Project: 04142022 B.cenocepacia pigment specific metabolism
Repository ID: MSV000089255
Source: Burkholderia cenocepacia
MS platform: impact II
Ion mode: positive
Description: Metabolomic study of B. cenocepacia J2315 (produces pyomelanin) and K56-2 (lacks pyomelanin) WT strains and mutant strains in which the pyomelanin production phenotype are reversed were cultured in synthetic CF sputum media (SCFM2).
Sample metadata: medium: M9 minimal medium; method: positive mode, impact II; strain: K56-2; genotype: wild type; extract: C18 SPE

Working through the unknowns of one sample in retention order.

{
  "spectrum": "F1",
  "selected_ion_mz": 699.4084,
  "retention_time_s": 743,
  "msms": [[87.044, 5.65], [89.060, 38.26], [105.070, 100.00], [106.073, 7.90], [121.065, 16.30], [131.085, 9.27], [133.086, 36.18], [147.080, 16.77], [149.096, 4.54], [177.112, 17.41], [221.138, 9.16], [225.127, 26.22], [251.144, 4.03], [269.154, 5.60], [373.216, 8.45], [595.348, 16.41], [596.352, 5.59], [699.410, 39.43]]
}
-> By mass alone: 131.085 C10H11+, 105.070 C8H9+, 89.060 C4H9O2+, 87.044 C4H7O2+. Commonly read as 89.060 (polyethylene glycol unit), though other structures fit. Formula candidates: C40H59O10+ (93% of fragment height).

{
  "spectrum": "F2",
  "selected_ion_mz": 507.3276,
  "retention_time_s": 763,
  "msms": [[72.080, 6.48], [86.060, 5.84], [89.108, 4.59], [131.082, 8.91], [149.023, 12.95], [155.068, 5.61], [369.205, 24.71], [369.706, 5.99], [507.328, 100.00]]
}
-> By mass alone: 89.108 C4H13N2+, 86.060 C4H8NO+, 72.080 C4H10N+.

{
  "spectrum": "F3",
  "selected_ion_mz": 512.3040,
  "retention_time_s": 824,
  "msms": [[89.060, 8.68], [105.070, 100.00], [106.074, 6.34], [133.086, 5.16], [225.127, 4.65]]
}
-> By mass alone: 133.086 C6H13O3+, 105.070 C8H9+, 89.060 C4H9O2+.

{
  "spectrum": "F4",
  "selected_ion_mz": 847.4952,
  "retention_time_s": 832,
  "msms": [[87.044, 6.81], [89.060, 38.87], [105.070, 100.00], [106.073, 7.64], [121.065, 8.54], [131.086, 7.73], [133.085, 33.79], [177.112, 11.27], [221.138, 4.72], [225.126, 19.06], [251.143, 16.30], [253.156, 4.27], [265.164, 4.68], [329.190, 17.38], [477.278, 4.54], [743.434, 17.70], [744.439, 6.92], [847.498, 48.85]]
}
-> By mass alone: 131.086 C10H11+, 105.070 C8H9+, 89.060 C4H9O2+, 87.044 C4H7O2+. Commonly read as 89.060 (polyethylene glycol unit), though other structures fit.

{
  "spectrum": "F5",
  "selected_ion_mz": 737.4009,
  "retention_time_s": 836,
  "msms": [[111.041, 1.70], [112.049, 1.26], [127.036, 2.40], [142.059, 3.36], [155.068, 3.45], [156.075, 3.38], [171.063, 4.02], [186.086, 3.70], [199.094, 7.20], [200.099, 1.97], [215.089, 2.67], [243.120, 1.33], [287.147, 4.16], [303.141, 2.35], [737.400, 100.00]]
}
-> Formula candidates: C44H58NaO8+ (94% of fragment height).

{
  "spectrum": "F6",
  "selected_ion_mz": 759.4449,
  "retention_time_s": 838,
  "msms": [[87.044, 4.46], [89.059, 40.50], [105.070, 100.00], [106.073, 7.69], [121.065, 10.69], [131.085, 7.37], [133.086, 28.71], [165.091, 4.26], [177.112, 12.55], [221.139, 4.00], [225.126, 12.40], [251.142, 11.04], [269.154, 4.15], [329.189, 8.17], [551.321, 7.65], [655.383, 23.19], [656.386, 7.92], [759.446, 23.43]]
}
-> By mass alone: 131.085 C10H11+, 121.065 C8H9O+, 105.070 C8H9+, 89.059 C4H9O2+. Commonly read as 89.059 (polyethylene glycol unit), though other structures fit.

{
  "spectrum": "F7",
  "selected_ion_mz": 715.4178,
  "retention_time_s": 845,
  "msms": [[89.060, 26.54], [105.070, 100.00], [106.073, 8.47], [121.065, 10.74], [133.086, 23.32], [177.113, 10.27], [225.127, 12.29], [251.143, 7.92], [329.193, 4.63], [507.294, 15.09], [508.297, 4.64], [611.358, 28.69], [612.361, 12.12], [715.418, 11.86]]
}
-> By mass alone: 105.070 C8H9+, 89.060 C4H9O2+. Commonly read as 89.060 (polyethylene glycol unit), though other structures fit.
